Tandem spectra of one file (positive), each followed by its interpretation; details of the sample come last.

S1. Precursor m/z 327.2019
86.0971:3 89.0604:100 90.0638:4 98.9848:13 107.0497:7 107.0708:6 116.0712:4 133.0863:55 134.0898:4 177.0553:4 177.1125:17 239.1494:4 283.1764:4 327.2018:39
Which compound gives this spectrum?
Likely heptaethylene glycol, OCCOCCOCCOCCOCCOCCOCCO (C14H30O8, [M+H]+). Class: Organooxygen compounds. RT = 6.7 min.
Annotated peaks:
- 89.0604 C4H9O2+
- 107.0497 C7H7O+
- 107.0708 C4H11O3+
- 133.0863 C6H13O3+
- 177.1125 C8H17O4+
- 327.2018 precursor
Candidates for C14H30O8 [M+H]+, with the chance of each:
- 0.78 heptaethylene glycol, OCCOCCOCCOCCOCCOCCOCCO
- 0.22 something else

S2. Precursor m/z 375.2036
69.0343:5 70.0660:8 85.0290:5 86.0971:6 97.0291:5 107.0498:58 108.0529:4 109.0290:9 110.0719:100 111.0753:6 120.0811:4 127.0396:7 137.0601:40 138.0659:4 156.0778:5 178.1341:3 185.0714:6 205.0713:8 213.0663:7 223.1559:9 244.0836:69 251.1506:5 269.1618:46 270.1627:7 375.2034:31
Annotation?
Tentative composition C19H27N4O4+. RT = 6.6 min.
Annotated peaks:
- 69.0343 C4H5O+
- 70.0660 C4H8N+
- 85.0290 C4H5O2+
- 86.0971 C5H12N+
- 97.0291 C5H5O2+
- 107.0498 C7H7O+
- 109.0290 C6H5O2+
- 110.0719 C5H8N3+
- 120.0811 C8H10N+
- 127.0396 C6H7O3+
- 137.0601 C8H9O2+
- 156.0778 C6H10N3O2+
- 185.0714 C11H9N2O+
- 213.0663 C12H9N2O2+
- 223.1559 C11H19N4O+
- 251.1506 C12H19N4O2+
- 269.1618 C12H21N4O3+
- 375.2034 precursor

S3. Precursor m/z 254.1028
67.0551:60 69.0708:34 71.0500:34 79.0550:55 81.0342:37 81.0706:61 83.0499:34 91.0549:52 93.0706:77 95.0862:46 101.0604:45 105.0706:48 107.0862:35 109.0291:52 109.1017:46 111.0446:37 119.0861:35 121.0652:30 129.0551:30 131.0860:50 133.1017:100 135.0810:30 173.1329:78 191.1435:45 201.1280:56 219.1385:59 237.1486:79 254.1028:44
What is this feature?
Tentative composition C12H16NO5+. RT = 6.7 min.
Annotated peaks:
- 67.0551 C5H7+
- 69.0708 C5H9+
- 71.0500 C4H7O+
- 79.0550 C6H7+
- 81.0342 C5H5O+
- 81.0706 C6H9+
- 83.0499 C5H7O+
- 91.0549 C7H7+
- 93.0706 C7H9+
- 95.0862 C7H11+
- 101.0604 C5H9O2+
- 105.0706 C8H9+
- 107.0862 C8H11+
- 109.0291 C6H5O2+
- 109.1017 C8H13+
- 111.0446 C6H7O2+
- 119.0861 C9H11+
- 121.0652 C8H9O+
- 129.0551 C6H9O3+
- 131.0860 C10H11+
- 133.1017 C10H13+
- 135.0810 C9H11O+
- 254.1028 precursor

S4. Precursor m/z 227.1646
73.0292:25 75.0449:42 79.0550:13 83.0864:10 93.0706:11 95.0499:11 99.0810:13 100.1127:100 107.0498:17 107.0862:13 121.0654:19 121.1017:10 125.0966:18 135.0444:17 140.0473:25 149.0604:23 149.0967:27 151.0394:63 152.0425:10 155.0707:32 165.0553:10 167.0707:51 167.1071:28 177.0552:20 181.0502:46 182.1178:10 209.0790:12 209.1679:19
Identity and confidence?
Ion C13H23O3+, likely [M+H]+ of C13H22O3; structure open. RT = 6.7 min

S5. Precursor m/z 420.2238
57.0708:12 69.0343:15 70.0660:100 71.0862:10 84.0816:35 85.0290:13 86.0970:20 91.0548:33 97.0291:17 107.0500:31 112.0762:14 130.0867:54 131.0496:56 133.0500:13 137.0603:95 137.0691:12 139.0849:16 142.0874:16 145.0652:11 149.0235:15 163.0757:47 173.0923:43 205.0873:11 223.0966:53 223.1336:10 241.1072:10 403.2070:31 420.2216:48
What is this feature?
By mass alone: 145.0652 C10H9O+, 142.0874 C7H12NO2+, 137.0603 C8H9O2+, 133.0500 C5H9O4+, 130.0867 C6H12NO2+, 112.0762 C6H10NO+, 107.0500 C7H7O+, 97.0291 C5H5O2+, 91.0548 C7H7+, 86.0970 C5H12N+, 85.0290 C4H5O2+, 84.0816 C5H10N+, 71.0862 C5H11+, 70.0660 C4H8N+, 69.0343 C4H5O+. RT = 6.7 min

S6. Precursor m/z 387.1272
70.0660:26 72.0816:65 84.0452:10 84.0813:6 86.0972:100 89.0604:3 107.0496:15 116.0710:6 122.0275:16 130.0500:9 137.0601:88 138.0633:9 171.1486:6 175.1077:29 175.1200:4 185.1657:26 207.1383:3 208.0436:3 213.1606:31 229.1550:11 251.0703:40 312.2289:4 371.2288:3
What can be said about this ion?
By mass alone: 116.0710 C5H10NO2+, 107.0496 C7H7O+, 86.0972 C5H12N+, 84.0813 C5H10N+, 84.0452 C4H6NO+, 72.0816 C4H10N+, 70.0660 C4H8N+. RT = 6.6 min

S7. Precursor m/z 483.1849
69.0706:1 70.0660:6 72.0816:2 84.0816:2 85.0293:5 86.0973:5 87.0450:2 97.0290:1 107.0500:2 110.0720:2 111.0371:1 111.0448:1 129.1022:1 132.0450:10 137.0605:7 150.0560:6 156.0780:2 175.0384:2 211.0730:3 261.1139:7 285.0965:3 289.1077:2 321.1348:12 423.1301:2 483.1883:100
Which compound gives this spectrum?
By mass alone: 156.0780 C6H10N3O2+, 137.0605 C8H9O2+, 111.0448 C6H7O2+, 110.0720 C5H8N3+, 107.0500 C7H7O+, 97.0290 C5H5O2+, 86.0973 C5H12N+, 85.0293 C4H5O2+, 84.0816 C5H10N+, 72.0816 C4H10N+, 69.0706 C5H9+. RT = 6.7 min

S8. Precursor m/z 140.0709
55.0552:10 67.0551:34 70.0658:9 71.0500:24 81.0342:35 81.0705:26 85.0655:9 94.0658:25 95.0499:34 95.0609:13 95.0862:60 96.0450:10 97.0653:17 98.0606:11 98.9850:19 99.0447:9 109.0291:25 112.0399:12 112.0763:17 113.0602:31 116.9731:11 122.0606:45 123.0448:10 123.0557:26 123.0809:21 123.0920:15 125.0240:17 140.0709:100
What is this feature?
Ion formula C7H10NO2+; adduct and structure open. RT = 6.7 min.
Annotated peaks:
- 55.0552 C4H7+
- 67.0551 C5H7+
- 70.0658 C4H8N+
- 71.0500 C4H7O+
- 81.0342 C5H5O+
- 81.0705 C6H9+
- 85.0655 C5H9O+
- 94.0658 C6H8N+
- 95.0499 C6H7O+
- 96.0450 C5H6NO+
- 97.0653 C6H9O+
- 98.0606 C5H8NO+
- 99.0447 C5H7O2+
- 109.0291 C6H5O2+
- 112.0399 C5H6NO2+
- 112.0763 C6H10NO+
- 113.0602 C6H9O2+
- 122.0606 C7H8NO+
- 123.0448 C7H7O2+
- 140.0709 precursor

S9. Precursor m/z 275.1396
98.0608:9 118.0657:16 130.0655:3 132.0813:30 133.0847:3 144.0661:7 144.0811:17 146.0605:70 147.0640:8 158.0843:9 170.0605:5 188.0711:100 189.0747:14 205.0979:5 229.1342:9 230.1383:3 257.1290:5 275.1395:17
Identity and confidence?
[M+H]+ of C15H18N2O3; a weak lead is 3-(1H-indol-3-yl)-2-(2-methylpropanamido)propanoic acid, CC(C)C(=O)NC(Cc1c[nH]c2ccccc12)C(=O)O or something close to it. Class: Indoles and derivatives. RT = 6.6 min.
Annotated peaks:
- 98.0608 C5H8NO+
- 118.0657 C8H8N+
- 132.0813 C9H10N+
- 144.0661 C6H10NO3+
- 144.0811 C10H10N+
- 146.0605 C9H8NO+
- 170.0605 C11H8NO+
- 188.0711 C11H10NO2+
- 205.0979 C11H13N2O2+
- 229.1342 C14H17N2O+
- 257.1290 C15H17N2O2+
- 275.1395 precursor

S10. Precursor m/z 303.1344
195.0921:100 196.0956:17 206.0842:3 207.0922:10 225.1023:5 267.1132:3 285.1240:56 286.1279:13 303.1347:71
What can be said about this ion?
[M+H]+ of C16H18N2O4; best candidate, uncertain: Aspergillspin B, OCC(O)C(O)CC(O)c1nccc2c1[nH]c1ccccc12. Class: Harmala alkaloids. RT = 6.7 min.
Annotated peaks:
- 195.0921 C13H11N2+
- 207.0922 C14H11N2+
- 285.1240 C16H17N2O3+
- 303.1347 precursor
Candidates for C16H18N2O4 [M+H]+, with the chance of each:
- 0.63 Aspergillspin B, OCC(O)C(O)CC(O)c1nccc2c1[nH]c1ccccc12
- 0.37 something else

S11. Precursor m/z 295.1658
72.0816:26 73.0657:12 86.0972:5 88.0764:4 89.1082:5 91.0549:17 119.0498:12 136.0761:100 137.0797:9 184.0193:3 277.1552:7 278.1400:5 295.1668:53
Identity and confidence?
Likely H-Tyr-Leu-OH, CC(C)CC(NC(=O)C(N)Cc1ccc(O)cc1)C(=O)O or a close isomer (C15H22N2O4, [M+H]+). Class: Carboxylic acids and derivatives. RT = 6.6 min.
Annotated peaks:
- 72.0816 C4H10N+
- 73.0657 C4H9O+
- 86.0972 C5H12N+
- 89.1082 C4H13N2+
- 91.0549 C7H7+
- 119.0498 C8H7O+
- 136.0761 C8H10NO+
- 277.1552 C15H21N2O3+
- 278.1400 C15H20NO4+
- 295.1668 precursor
Candidates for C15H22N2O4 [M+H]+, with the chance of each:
- 0.38 H-Tyr-Leu-OH, CC(C)CC(NC(=O)C(N)Cc1ccc(O)cc1)C(=O)O
- 0.09 H-Tyr-Ile-OH, CCC(C)C(NC(=O)C(N)Cc1ccc(O)cc1)C(=O)O
- 0.53 something else

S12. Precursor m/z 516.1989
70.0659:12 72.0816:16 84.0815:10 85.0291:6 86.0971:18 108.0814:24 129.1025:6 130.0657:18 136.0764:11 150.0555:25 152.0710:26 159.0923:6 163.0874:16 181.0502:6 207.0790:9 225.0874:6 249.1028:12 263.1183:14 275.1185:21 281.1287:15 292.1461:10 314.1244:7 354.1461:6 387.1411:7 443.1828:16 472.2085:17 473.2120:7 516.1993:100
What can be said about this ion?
Ion C25H30N3O9+, likely [M+H]+ of C25H29N3O9; structure open. RT = 6.6 min.
Annotated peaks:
- 70.0659 C4H8N+
- 72.0816 C4H10N+
- 84.0815 C5H10N+
- 85.0291 C4H5O2+
- 86.0971 C5H12N+
- 108.0814 C7H10N+
- 129.1025 C6H13N2O+
- 130.0657 C9H8N+
- 136.0764 C8H10NO+
- 150.0555 C8H8NO2+
- 152.0710 C8H10NO2+
- 159.0923 C10H11N2+
- 163.0874 C9H11N2O+
- 181.0502 C9H9O4+
- 225.0874 C10H13N2O4+
- 249.1028 C16H13N2O+
- 263.1183 C17H15N2O+
- 275.1185 C18H15N2O+
- 292.1461 C18H18N3O+
- 314.1244 C14H20NO7+
- 354.1461 C19H20N3O4+
- 387.1411 C16H23N2O9+
- 443.1828 C23H27N2O7+
- 516.1993 precursor
Candidates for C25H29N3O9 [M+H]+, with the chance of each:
- 0.21 Cc1ncc(COC2OC(CO)C(O)C(O)C2O)c(C2NC(C(=O)O)Cc3c2[nH]c2ccccc32)c1O (in silico)
- 0.79 something else

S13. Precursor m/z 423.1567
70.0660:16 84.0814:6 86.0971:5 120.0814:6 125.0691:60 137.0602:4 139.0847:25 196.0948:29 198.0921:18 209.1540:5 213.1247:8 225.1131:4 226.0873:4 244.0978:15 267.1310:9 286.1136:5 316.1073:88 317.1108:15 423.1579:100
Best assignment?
By mass alone: 120.0814 C8H10N+, 86.0971 C5H12N+, 84.0814 C5H10N+. RT = 6.7 min

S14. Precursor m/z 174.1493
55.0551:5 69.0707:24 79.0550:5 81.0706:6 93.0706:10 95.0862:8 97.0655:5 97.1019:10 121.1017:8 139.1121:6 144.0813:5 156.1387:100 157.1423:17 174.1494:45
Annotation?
[M+H]+ of C9H19NO2; best candidate, uncertain: 9-aminononanoic acid, NCCCCCCCCC(=O)O. RT = 6.6 min.
Annotated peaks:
- 55.0551 C4H7+
- 69.0707 C5H9+
- 79.0550 C6H7+
- 81.0706 C6H9+
- 93.0706 C7H9+
- 95.0862 C7H11+
- 97.0655 C6H9O+
- 97.1019 C7H13+
- 121.1017 C9H13+
- 139.1121 C9H15O+
- 156.1387 C9H18NO+
- 174.1494 precursor
Candidates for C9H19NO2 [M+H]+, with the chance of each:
- 0.67 9-aminononanoic acid, NCCCCCCCCC(=O)O
- 0.33 something else

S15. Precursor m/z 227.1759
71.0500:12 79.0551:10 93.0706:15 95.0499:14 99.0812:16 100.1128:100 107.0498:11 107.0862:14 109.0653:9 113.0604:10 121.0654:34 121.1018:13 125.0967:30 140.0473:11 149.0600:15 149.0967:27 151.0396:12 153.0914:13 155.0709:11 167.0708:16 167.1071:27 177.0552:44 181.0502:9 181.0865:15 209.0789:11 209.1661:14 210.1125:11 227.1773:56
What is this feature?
Tentative composition C12H23N2O2+. May be an in-source fragment. RT = 6.7 min.
Annotated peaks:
- 71.0500 C4H7O+
- 79.0551 C6H7+
- 93.0706 C7H9+
- 95.0499 C6H7O+
- 99.0812 C6H11O+
- 100.1128 C6H14N+
- 107.0498 C7H7O+
- 107.0862 C8H11+
- 109.0653 C7H9O+
- 113.0604 C6H9O2+
- 121.0654 C8H9O+
- 121.1018 C9H13+
- 125.0967 C8H13O+
- 149.0967 C10H13O+
- 153.0914 C9H13O2+
- 167.1071 C10H15O2+
- 209.1661 C12H21N2O+
- 227.1773 precursor

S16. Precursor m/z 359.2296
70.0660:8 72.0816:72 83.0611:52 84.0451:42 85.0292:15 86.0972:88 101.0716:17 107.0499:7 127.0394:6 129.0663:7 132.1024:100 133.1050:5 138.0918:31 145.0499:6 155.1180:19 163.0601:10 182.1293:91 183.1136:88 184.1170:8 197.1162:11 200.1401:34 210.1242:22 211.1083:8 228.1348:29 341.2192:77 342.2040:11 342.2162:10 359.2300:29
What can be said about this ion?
[M+H]+ of C16H30N4O5; a weak lead is Gln-Val-Leu, CC(C)CC(NC(=O)C(NC(=O)C(N)CCC(N)=O)C(C)C)C(=O)O or something close to it. RT = 6.7 min.
Annotated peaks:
- 70.0660 C4H8N+
- 72.0816 C4H10N+
- 83.0611 C4H7N2+
- 84.0451 C4H6NO+
- 85.0292 C4H5O2+
- 86.0972 C5H12N+
- 101.0716 C4H9N2O+
- 107.0499 C7H7O+
- 127.0394 C6H7O3+
- 129.0663 C5H9N2O2+
- 132.1024 C6H14NO2+
- 138.0918 C8H12NO+
- 145.0499 C6H9O4+
- 155.1180 C8H15N2O+
- 163.0601 C6H11O5+
- 182.1293 C9H16N3O+
- 183.1136 C9H15N2O2+
- 197.1162 C9H15N3O2+•
- 200.1401 C9H18N3O2+
- 210.1242 C10H16N3O2+
- 211.1083 C10H15N2O3+
- 228.1348 C10H18N3O3+
- 341.2192 C16H29N4O4+
- 342.2040 C16H28N3O5+
- 359.2300 precursor
Candidates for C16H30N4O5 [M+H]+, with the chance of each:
- 0.20 Gln-Val-Leu, CC(C)CC(NC(=O)C(NC(=O)C(N)CCC(N)=O)C(C)C)C(=O)O
- 0.12 Gln-Val-Ile, CCC(C)C(NC(=O)C(NC(=O)C(N)CCC(N)=O)C(C)C)C(=O)O
- 0.68 something else

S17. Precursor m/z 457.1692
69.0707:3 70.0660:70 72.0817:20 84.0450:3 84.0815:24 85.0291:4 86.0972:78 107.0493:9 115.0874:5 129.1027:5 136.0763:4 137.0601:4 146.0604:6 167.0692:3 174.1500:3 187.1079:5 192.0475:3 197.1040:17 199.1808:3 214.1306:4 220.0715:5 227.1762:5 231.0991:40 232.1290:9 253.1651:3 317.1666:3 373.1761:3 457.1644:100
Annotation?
By mass alone: 146.0604 C9H8NO+, 129.1027 C6H13N2O+, 115.0874 C5H11N2O+, 107.0493 C7H7O+, 86.0972 C5H12N+, 85.0291 C4H5O2+, 84.0815 C5H10N+, 70.0660 C4H8N+. RT = 6.7 min

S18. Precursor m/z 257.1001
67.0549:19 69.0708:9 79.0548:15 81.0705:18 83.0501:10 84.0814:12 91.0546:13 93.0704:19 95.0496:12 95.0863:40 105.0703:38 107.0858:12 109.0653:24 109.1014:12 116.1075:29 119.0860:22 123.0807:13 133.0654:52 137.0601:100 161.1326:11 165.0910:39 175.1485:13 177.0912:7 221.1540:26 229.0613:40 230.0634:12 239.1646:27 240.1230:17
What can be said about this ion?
By mass alone: 119.0860 C9H11+, 107.0858 C8H11+, 105.0703 C8H9+, 95.0863 C7H11+, 95.0496 C6H7O+, 93.0704 C7H9+, 91.0546 C7H7+, 84.0814 C5H10N+, 83.0501 C5H7O+, 81.0705 C6H9+, 79.0548 C6H7+, 67.0549 C5H7+. RT = 6.7 min

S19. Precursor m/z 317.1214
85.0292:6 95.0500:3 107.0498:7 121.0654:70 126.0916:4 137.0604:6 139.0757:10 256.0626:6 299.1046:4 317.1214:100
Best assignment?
Ion C12H22NaO8+, likely [M+Na]+ of C12H22O8; structure open. Another ion of the same compound would help confirm this. RT = 6.7 min.
Annotated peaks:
- 85.0292 C4H5O2+
- 95.0500 C6H7O+
- 107.0498 C7H7O+
- 121.0654 C8H9O+
- 137.0604 C8H9O2+
- 139.0757 C8H11O2+
- 317.1214 precursor

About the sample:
Sample origin: Cyrtopodium glutiniferum
MS platform: Q Exactive Plus
Preparation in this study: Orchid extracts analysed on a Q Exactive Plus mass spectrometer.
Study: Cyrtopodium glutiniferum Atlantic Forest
